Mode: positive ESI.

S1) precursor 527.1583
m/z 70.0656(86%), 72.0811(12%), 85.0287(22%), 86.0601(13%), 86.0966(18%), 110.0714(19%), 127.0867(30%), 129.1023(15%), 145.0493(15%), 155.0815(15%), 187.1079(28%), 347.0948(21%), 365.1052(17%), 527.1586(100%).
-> Precursor loses C6H10O5 to 365.1052, C6H12O6 to 347.0948. Fragments with one fitting formula: 127.0867 C6H11N2O+, 110.0714 C5H8N3+, 86.0966 C5H12N+, 85.0287 C4H5O2+, 70.0656 C4H8N+. Possible markers: 110.0714 (histidine immonium), 86.0966 (leucine or isoleucine immonium), 70.0656 (proline immonium). RT 64 s.

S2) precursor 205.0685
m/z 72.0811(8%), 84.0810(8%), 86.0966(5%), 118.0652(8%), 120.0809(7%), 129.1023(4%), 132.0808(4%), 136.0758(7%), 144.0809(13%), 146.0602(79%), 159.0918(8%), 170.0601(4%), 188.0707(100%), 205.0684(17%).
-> Tentative composition C6H14NaO6+. Much of the strong signal is not assigned to this ion. RT 65 s.

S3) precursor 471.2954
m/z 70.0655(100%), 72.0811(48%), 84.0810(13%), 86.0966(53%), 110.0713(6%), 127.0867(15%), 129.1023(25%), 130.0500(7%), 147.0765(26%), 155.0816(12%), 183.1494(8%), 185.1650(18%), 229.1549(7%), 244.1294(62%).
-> Tentative composition C21H39N6O6+. This scan alone may not settle the call. (p = 0.79). RT 65 s.

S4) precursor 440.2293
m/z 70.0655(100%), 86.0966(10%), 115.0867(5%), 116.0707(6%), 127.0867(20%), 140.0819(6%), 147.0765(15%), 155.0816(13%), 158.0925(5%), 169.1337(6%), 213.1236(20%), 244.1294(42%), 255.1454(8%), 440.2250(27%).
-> Fragments with one fitting formula: 155.0816 C7H11N2O2+, 147.0765 C5H11N2O3+, 127.0867 C6H11N2O+, 86.0966 C5H12N+, 70.0655 C4H8N+. Possible markers: 70.0655 (proline immonium). Ranked ion formulas (unconfirmed): C23H30N5O4+ (score 0.26, explains 100%). RT 67 s.

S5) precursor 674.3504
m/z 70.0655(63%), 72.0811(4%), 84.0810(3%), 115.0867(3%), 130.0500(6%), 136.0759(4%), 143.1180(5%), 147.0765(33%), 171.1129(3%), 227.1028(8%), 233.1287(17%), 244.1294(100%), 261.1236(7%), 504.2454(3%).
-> Tentatively CC(N)C(=O)NC(C(=O)N1CCCC1C(=O)NC(Cc1ccc(O)cc1)C(=O)N1CCCC1C(=O)NC(CCC(N)=O)C(=O)O)C(C)C or a related isomer (C32H47N7O9, [M+H]+). Class: Carboxylic acids and derivatives. (p = 0.52). RT 68 s.
Ranked candidates for C32H47N7O9 [M+H]+: CC(N)C(=O)NC(C(=O)N1CCCC1C(=O)NC(Cc1ccc(O)cc1)C(=O)N1CCCC1C(=O)NC(CCC(N)=O)C(=O)O)C(C)C: 0.34 | not listed: 0.66

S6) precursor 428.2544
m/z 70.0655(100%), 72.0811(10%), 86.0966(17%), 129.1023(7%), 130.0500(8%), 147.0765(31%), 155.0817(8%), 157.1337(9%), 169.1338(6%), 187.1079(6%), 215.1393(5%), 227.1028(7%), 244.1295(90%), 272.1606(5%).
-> Fragments with one fitting formula: 157.1337 C8H17N2O+, 147.0765 C5H11N2O3+, 86.0966 C5H12N+, 72.0811 C4H10N+, 70.0655 C4H8N+. Possible markers: 86.0966 (leucine or isoleucine immonium), 70.0655 (proline immonium). Ranked ion formulas (unconfirmed): C24H34N3O4+ (score 0.68, explains 97%). Top candidate: [M+H]+ of C24H33N3O4. RT 68 s.

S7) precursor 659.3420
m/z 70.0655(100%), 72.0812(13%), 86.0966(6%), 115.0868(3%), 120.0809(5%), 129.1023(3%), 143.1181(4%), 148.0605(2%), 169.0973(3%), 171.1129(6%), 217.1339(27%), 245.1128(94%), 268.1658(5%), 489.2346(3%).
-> [M+H]+ of C32H46N6O9; probably CC(NC(=O)C(N)C(C)C)C(=O)N1CCCC1C(=O)NC(Cc1ccccc1)C(=O)N1CCCC1C(=O)NC(CCC(=O)O)C(=O)O or a near isomer. Class: Carboxylic acids and derivatives. (p = 0.74). RT 68 s.
Ranked candidates for C32H46N6O9 [M+H]+: CC(NC(=O)C(N)C(C)C)C(=O)N1CCCC1C(=O)NC(Cc1ccccc1)C(=O)N1CCCC1C(=O)NC(CCC(=O)O)C(=O)O: 0.74 | not listed: 0.26

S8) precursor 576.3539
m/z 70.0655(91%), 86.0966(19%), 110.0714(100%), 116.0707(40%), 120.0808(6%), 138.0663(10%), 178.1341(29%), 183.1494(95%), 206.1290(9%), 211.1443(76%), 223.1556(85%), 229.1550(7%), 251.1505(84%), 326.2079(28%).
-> Tentative composition C28H46N7O6+. This scan alone may not settle the call. (p = 0.57). RT 69 s.
Ranked candidates for C28H45N7O6 [M+H]+: CC(C)CC(NC(=O)C1CCCN1C(=O)C(CC(C)C)NC(=O)C(N)Cc1cnc[nH]1)C(=O)N1CCCC1C(=O)O: 0.20 | not listed: 0.80

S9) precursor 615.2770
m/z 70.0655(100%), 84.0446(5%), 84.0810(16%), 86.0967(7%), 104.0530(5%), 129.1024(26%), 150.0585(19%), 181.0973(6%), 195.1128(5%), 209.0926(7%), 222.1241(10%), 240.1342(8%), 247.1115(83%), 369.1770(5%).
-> Fragments with one fitting formula: 129.1024 C6H13N2O+, 86.0967 C5H12N+, 84.0810 C5H10N+, 84.0446 C4H6NO+, 70.0655 C4H8N+. Possible markers: 84.0810 (lysine or pipecolate immonium), 70.0655 (proline immonium). RT 70 s.

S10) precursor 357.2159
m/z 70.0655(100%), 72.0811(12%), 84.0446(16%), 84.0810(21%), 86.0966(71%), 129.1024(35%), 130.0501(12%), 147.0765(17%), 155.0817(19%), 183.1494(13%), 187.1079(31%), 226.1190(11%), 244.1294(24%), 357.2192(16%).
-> Fragments with one fitting formula: 155.0817 C7H11N2O2+, 129.1024 C6H13N2O+, 86.0966 C5H12N+, 84.0810 C5H10N+, 70.0655 C4H8N+. Possible markers: 86.0966 (leucine or isoleucine immonium), 84.0810 (lysine or pipecolate immonium), 70.0655 (proline immonium). RT 71 s.

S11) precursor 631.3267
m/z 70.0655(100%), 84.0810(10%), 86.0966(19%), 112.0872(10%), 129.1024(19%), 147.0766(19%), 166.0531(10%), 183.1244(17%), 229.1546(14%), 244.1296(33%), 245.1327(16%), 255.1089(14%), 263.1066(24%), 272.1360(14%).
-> Tentative composition C30H44N7O8+. The selected precursor is its M+1 isotope peak. (p = 0.79). RT 71 s.

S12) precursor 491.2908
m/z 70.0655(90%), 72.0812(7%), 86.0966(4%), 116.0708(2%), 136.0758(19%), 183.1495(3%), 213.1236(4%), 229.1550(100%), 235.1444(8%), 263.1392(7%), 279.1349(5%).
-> Fragments with one fitting formula: 136.0758 C8H10NO+, 72.0812 C4H10N+, 70.0655 C4H8N+. Possible markers: 136.0758 (tyrosine immonium), 70.0655 (proline immonium). Ranked ion formulas (unconfirmed): C30H39N2O4+ (score 0.70, explains 98%). Top candidate: [M+H]+ of C30H38N2O4. RT 72 s.

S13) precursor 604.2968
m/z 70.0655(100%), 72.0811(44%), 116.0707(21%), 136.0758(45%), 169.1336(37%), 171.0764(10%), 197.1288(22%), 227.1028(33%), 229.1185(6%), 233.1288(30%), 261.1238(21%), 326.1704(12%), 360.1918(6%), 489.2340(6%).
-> Tentatively beta-casochemotide-1, CC(C)C(NC(=O)C1CCCN1C(=O)C(N)Cc1ccc(O)cc1)C(=O)NC(CCC(=O)O)C(=O)N1CCCC1C(=O)O or a related isomer (C29H41N5O9, [M+H]+). Class: Polypeptides. (p = 0.53). RT 74 s.
Ranked candidates for C29H41N5O9 [M+H]+: beta-casochemotide-1, CC(C)C(NC(=O)C1CCCN1C(=O)C(N)Cc1ccc(O)cc1)C(=O)NC(CCC(=O)O)C(=O)N1CCCC1C(=O)O: 0.45 | not listed: 0.55

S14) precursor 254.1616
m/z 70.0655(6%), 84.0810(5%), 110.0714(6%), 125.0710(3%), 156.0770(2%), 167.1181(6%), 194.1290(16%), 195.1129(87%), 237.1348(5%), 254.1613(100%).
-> Tentatively Verpacamide A, NC(N)=NCCCC1NC(=O)C2CCCN2C1=O or a related isomer (C11H19N5O2, [M+H]+). Class: Carboxylic acids and derivatives. (p = 0.60). RT 82 s.
Ranked candidates for C11H19N5O2 [M+H]+: Verpacamide A, NC(N)=NCCCC1NC(=O)C2CCCN2C1=O: 0.60 | not listed: 0.40

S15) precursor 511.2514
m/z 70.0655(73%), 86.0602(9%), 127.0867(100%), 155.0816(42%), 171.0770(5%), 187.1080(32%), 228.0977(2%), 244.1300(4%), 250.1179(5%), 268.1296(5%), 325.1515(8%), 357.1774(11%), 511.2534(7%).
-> Tentatively CC(NC(=O)C1CCCN1C(=O)CNC(=O)C1CC(O)CN1C(=O)C1CCCN1C(=O)CN)C(=O)O or a related isomer (C22H34N6O8, [M+H]+). Class: Polypeptides. (p = 0.65). RT 82 s.
Ranked candidates for C22H34N6O8 [M+H]+: CC(NC(=O)C1CCCN1C(=O)CNC(=O)C1CC(O)CN1C(=O)C1CCCN1C(=O)CN)C(=O)O: 0.65 | not listed: 0.35

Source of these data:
Source given for the study: 818|Bacteroides thetaiotaomicron
Instrument: Q Exactive
This injection: medium: PSB; treatment: Burger extract; time: 72 h; extract: C18 SPE, methanol-water (1:1); method: C18 reverse phase, positive mode, Q Exactive
Data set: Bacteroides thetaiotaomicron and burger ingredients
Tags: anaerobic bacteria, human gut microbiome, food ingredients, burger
